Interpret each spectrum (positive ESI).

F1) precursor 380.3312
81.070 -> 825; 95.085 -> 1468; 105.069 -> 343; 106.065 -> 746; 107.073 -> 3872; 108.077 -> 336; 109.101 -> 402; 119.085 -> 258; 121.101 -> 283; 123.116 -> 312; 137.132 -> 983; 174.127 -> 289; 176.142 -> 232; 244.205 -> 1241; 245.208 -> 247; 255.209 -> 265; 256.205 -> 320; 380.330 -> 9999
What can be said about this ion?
C27H42N+; most likely C27H41N as [M+H]+. No structure assigned. Estimated probability 0.74. Elutes at 13.3 min.
Peak formulas, by exact mass: 81.070: C6H9+ | 95.085: C7H11+ | 105.069: C8H9+ | 106.065: C7H8N+ | 109.101: C8H13+ | 119.085: C9H11+ | 174.127: C12H16N+ | 176.142: C12H18N+ | 244.205: C17H26N+ | 255.209: C19H27+ | 256.205: C18H26N+ | 380.330: C27H42N+ precursor

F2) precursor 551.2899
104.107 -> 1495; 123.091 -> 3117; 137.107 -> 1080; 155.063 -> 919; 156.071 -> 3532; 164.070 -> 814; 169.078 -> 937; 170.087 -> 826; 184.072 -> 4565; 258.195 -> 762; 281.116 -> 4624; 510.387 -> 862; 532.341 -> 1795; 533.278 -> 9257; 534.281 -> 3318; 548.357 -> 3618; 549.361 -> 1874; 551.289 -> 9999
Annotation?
Mass differences fit H2O to 533.278. By mass alone: 104.107 C5H14NO+. Commonly read as 104.107 (choline), though other structures fit. Elutes at 13.3 min.

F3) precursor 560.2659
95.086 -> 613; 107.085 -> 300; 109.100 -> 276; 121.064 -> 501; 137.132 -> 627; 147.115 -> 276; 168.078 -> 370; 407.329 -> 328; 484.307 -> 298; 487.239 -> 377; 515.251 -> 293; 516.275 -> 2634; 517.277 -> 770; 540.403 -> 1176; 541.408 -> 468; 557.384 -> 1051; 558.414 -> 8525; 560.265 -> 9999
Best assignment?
Mass differences fit CO2 to 516.275. By mass alone: 95.086 C7H11+. Elutes at 13.3 min.

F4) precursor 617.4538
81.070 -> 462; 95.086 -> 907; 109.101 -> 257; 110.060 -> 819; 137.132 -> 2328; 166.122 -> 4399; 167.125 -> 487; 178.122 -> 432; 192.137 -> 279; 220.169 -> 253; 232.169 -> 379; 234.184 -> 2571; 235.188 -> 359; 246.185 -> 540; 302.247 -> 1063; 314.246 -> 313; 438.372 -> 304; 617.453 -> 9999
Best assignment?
Candidate ion formulas, none certain: C36H61N2O6+ 0.15. By mass alone: 109.101 C8H13+, 95.086 C7H11+, 81.070 C6H9+. Elutes at 13.3 min.

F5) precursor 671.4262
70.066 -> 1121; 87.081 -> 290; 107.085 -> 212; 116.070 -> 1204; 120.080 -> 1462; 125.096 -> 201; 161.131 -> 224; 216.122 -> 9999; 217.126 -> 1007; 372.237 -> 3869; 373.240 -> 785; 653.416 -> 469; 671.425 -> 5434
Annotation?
Candidate ion formulas, none certain: C38H59N2O8+ 0.34. By mass alone: 120.080 C8H10N+, 116.070 C5H10NO2+, 70.066 C4H8N+. Elutes at 13.4 min.

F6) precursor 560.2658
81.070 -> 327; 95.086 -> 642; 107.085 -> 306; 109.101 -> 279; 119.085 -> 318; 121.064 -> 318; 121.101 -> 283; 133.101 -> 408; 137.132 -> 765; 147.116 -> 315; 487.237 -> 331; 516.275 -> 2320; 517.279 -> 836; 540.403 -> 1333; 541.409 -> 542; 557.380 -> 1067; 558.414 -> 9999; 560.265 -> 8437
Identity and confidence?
Mass differences fit CO2 to 516.275. By mass alone: 95.086 C7H11+. Elutes at 13.4 min.

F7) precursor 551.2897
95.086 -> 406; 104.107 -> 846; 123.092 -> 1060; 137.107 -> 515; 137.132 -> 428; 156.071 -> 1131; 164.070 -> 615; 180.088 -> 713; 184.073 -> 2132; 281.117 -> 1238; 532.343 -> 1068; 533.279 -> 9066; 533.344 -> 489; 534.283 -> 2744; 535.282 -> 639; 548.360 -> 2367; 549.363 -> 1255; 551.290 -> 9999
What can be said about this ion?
Candidate ion formulas, none certain: C35H39N2O4+ 0.58; C27H43N4O6S+ 0.11. The first would be C35H38N2O4 as [M+H]+. Under C35H39N2O4+: fragments: 533.279 C35H37N2O3+, 281.117 C18H17O3+, 164.070 C9H10NO2+, 137.107 C8H13N2+, 123.092 C7H11N2+, 104.107 C5H14NO+, 95.086 C7H11+. Mass differences fit H2O to 533.279. Elutes at 13.4 min.

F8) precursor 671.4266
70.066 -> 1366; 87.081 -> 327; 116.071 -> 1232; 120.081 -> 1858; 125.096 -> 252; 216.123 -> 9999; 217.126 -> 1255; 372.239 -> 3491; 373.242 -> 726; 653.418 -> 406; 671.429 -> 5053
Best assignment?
By mass alone: 120.081 C8H10N+, 116.071 C5H10NO2+, 70.066 C4H8N+. Commonly read as 120.081 (phenylalanine immonium), though other structures fit. Elutes at 13.4 min.

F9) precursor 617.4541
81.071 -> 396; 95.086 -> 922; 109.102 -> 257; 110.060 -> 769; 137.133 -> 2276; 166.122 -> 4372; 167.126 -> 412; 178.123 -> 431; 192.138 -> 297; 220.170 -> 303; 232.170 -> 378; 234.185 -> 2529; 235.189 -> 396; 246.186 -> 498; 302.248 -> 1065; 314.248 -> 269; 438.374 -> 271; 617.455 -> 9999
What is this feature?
Candidate ion formulas, none certain: C36H61N2O6+ 0.12. By mass alone: 109.102 C8H13+, 95.086 C7H11+, 81.071 C6H9+. Elutes at 13.4 min.

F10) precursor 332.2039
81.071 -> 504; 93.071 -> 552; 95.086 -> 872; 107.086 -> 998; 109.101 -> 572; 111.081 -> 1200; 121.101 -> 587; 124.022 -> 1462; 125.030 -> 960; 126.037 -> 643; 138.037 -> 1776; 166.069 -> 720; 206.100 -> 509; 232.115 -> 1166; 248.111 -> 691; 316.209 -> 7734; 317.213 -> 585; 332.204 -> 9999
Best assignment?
Best ion formula, uncertain: C20H30NOS+. Estimated probability 0.58. Elutes at 13.4 min.
Peak formulas, by exact mass: 81.071: C6H9+ | 93.071: C7H9+ | 95.086: C7H11+ | 107.086: C8H11+ | 109.101: C8H13+ | 111.081: C7H11O+ | 124.022: C6H6NS+ | 126.037: C6H8NS+ | 138.037: C7H8NS+ | 166.069: C9H12NS+ | 206.100: C12H16NS+ | 232.115: C14H18NS+ | 248.111: C14H18NOS+ | 332.204: C20H30NOS+ precursor

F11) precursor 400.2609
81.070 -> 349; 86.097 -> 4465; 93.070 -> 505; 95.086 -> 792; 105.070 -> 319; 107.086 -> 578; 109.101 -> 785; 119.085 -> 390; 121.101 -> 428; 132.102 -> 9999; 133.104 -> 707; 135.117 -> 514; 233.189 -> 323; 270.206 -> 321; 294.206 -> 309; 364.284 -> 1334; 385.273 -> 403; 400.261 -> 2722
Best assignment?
Candidate ion formulas, none certain: C21H39NO4P+ 0.64; C23H34N3O3+ 0.24; C22H39ClNO3+ 0.11. The first would be C21H38NO4P as [M+H]+. Under C21H39NO4P+: main product ions: 109.101 C8H13+, 107.086 C8H11+, 95.086 C7H11+, 93.070 C7H9+, 86.097 C5H12N+. Elutes at 13.4 min.

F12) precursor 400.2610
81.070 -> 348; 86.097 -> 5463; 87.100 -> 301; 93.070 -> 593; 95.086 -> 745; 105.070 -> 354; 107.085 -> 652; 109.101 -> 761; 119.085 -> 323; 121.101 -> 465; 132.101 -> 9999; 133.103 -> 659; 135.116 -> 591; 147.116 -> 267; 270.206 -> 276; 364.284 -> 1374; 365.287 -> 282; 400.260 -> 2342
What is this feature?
Candidate ion formulas, none certain: C21H39NO4P+ 0.86; C23H34N3O3+ 0.10. The first would be C21H38NO4P as [M+H]+. Under C21H39NO4P+: fragment formulas: 109.101 C8H13+, 107.085 C8H11+, 95.086 C7H11+, 93.070 C7H9+, 86.097 C5H12N+. Elutes at 13.4 min.

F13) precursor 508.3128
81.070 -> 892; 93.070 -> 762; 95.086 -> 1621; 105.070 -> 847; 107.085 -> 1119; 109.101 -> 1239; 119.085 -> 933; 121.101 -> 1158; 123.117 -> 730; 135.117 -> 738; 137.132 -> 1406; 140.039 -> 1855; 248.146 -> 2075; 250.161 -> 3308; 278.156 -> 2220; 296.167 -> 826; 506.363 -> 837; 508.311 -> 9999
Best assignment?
Candidate ion formulas, none certain: C28H46NO5S+ 0.10. By mass alone: 109.101 C8H13+, 107.085 C8H11+, 105.070 C8H9+, 95.086 C7H11+, 93.070 C7H9+, 81.070 C6H9+. Elutes at 13.5 min.

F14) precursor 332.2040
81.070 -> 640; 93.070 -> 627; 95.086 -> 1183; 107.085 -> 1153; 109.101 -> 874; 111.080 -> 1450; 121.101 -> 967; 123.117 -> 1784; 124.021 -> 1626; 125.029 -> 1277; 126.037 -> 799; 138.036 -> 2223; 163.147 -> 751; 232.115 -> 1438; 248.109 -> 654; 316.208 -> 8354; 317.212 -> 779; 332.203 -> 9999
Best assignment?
Best ion formula, uncertain: C20H30NOS+. Estimated probability 0.58. Elutes at 13.5 min.
Peak formulas, by exact mass: 81.070: C6H9+ | 93.070: C7H9+ | 95.086: C7H11+ | 107.085: C8H11+ | 109.101: C8H13+ | 111.080: C7H11O+ | 124.021: C6H6NS+ | 126.037: C6H8NS+ | 138.036: C7H8NS+ | 163.147: C12H19+ | 232.115: C14H18NS+ | 248.109: C14H18NOS+ | 332.203: C20H30NOS+ precursor

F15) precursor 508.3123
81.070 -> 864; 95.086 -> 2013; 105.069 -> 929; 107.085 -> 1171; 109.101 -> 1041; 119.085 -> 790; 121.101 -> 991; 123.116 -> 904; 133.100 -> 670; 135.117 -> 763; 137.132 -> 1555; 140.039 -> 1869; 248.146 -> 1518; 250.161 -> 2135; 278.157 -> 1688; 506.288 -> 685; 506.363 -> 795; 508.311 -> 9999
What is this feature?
By mass alone: 119.085 C9H11+, 109.101 C8H13+, 107.085 C8H11+, 95.086 C7H11+, 81.070 C6H9+. Elutes at 13.5 min.

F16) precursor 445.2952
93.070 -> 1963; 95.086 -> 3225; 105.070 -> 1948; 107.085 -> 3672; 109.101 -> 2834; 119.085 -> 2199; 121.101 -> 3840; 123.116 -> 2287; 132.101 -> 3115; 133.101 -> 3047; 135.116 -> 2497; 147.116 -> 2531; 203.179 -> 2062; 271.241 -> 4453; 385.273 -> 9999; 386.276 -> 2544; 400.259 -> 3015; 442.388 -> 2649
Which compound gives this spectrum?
Mass differences fit C2H4O2 to 385.273. By mass alone: 119.085 C9H11+, 109.101 C8H13+, 107.085 C8H11+, 105.070 C8H9+, 95.086 C7H11+, 93.070 C7H9+. Elutes at 13.5 min.

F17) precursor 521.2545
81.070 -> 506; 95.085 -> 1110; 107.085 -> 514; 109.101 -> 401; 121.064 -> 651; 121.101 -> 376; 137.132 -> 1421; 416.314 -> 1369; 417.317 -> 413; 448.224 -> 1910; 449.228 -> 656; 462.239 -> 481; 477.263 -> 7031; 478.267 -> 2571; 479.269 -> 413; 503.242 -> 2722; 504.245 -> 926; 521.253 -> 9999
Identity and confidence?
Best ion formula, uncertain: C32H33N4O3+. This scan alone may not settle the call. Estimated probability 0.71. Elutes at 13.5 min.
Peak formulas, by exact mass: 81.070: C6H9+ | 95.085: C7H11+ | 107.085: C8H11+ | 109.101: C8H13+ | 121.064: C8H9O+ | 448.224: C31H30NO2+ | 477.263: C31H33N4O+ | 503.242: C32H31N4O2+ | 521.253: C32H33N4O3+ precursor

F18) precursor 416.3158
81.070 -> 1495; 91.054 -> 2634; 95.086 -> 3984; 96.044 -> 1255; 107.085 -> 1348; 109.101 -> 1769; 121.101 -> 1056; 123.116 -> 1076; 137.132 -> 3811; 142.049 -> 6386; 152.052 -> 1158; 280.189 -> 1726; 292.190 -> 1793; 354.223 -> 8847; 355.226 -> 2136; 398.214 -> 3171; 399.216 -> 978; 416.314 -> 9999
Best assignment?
Ion formula C26H42NO3+; adduct and structure open. Estimated probability 1.00. Elutes at 13.5 min.
Peak formulas, by exact mass: 81.070: C6H9+ | 91.054: C7H7+ | 95.086: C7H11+ | 96.044: C5H6NO+ | 107.085: C8H11+ | 109.101: C8H13+ | 142.049: C6H8NO3+ | 280.189: C16H26NO3+ | 292.190: C17H26NO3+ | 416.314: C26H42NO3+ precursor

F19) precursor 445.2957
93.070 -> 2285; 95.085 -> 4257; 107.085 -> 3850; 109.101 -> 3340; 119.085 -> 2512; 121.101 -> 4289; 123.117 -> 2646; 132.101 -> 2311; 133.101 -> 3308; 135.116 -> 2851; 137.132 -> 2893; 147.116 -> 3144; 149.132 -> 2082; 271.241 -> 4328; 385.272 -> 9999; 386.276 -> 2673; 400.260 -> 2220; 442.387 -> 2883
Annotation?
By mass alone: 147.116 C11H15+, 109.101 C8H13+, 107.085 C8H11+, 95.085 C7H11+, 93.070 C7H9+. Elutes at 13.6 min.

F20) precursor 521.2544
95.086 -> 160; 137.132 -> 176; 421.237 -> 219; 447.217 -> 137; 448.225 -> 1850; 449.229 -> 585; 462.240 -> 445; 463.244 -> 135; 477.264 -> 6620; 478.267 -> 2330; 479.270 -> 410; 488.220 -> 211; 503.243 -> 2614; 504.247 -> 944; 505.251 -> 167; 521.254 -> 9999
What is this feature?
C32H33N4O3+; most likely C32H32N4O3 as [M+H]+. No structure assigned. Estimated probability 0.72. Elutes at 13.6 min.
Peak formulas, by exact mass: 448.225: C31H30NO2+ | 477.264: C31H33N4O+ | 503.243: C32H31N4O2+ | 521.254: C32H33N4O3+ precursor

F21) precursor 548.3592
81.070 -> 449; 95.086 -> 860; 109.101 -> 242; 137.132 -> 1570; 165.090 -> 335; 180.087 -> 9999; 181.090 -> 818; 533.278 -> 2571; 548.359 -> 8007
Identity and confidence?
Candidate ion formulas, none certain: C31H50NO7+ 0.22. By mass alone: 95.086 C7H11+. Elutes at 13.6 min.

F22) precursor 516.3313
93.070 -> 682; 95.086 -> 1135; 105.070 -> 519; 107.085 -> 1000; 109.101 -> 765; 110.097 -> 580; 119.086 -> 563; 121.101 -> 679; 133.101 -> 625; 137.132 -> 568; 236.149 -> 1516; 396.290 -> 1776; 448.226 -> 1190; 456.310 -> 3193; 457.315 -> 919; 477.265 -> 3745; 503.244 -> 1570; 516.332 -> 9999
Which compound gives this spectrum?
C30H46NO6+; most likely C30H45NO6 as [M+H]+. No structure assigned. Estimated probability 0.95. Elutes at 13.6 min.
Peak formulas, by exact mass: 93.070: C7H9+ | 95.086: C7H11+ | 105.070: C8H9+ | 107.085: C8H11+ | 109.101: C8H13+ | 110.097: C7H12N+ | 119.086: C9H11+ | 236.149: C10H22NO5+ | 396.290: C26H38NO2+ | 456.310: C28H42NO4+ | 516.332: C30H46NO6+ precursor

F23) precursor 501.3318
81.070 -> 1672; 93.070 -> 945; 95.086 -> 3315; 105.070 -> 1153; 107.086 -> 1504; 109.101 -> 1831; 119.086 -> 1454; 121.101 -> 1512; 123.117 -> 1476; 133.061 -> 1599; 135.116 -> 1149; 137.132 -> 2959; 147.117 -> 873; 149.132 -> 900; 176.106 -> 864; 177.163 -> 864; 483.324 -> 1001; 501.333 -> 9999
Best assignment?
C29H45N2O5+; most likely C29H44N2O5 as [M+H]+. No structure assigned. Estimated probability 0.82. Elutes at 13.6 min.
Peak formulas, by exact mass: 81.070: C6H9+ | 93.070: C7H9+ | 95.086: C7H11+ | 105.070: C8H9+ | 107.086: C8H11+ | 109.101: C8H13+ | 119.086: C9H11+ | 133.061: C4H9N2O3+ | 147.117: C11H15+ | 149.132: C11H17+ | 176.106: C11H14NO+ | 177.163: C13H21+ | 483.324: C29H43N2O4+ | 501.333: C29H45N2O5+ precursor

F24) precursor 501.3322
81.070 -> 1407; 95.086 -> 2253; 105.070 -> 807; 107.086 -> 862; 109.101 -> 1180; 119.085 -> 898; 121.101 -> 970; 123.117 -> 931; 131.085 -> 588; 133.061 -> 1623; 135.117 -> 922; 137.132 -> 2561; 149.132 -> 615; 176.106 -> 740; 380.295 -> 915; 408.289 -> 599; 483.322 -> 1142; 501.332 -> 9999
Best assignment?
C29H45N2O5+; most likely C29H44N2O5 as [M+H]+. No structure assigned. Estimated probability 0.84. Elutes at 13.7 min.
Peak formulas, by exact mass: 81.070: C6H9+ | 95.086: C7H11+ | 105.070: C8H9+ | 107.086: C8H11+ | 109.101: C8H13+ | 119.085: C9H11+ | 131.085: C10H11+ | 133.061: C4H9N2O3+ | 149.132: C11H17+ | 176.106: C11H14NO+ | 380.295: C26H38NO+ | 408.289: C27H38NO2+ | 483.322: C29H43N2O4+ | 501.332: C29H45N2O5+ precursor

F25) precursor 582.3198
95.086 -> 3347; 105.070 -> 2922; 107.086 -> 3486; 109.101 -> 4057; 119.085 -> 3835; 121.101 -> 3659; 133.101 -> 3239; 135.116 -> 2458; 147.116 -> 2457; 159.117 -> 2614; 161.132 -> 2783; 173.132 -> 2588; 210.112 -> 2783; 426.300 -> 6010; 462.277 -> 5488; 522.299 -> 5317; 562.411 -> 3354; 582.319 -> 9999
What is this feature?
Best ion formula, uncertain: C30H49NO8P+. Estimated probability 0.56. Elutes at 13.7 min.
Peak formulas, by exact mass: 95.086: C7H11+ | 105.070: C8H9+ | 107.086: C8H11+ | 109.101: C8H13+ | 119.085: C9H11+ | 147.116: C11H15+ | 159.117: C12H15+ | 161.132: C12H17+ | 173.132: C13H17+ | 210.112: C11H16NO3+ | 462.277: C26H41NO4P+ | 522.299: C28H45NO6P+ | 582.319: C30H49NO8P+ precursor

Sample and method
Organism: Tethya (sponge)
Study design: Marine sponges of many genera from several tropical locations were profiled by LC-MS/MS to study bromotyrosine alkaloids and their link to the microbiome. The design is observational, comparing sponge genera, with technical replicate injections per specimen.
Setting: Solomon Islands
Extract: dichloromethane-methanol (1:1)
Material: frozen sponge tissue
Method: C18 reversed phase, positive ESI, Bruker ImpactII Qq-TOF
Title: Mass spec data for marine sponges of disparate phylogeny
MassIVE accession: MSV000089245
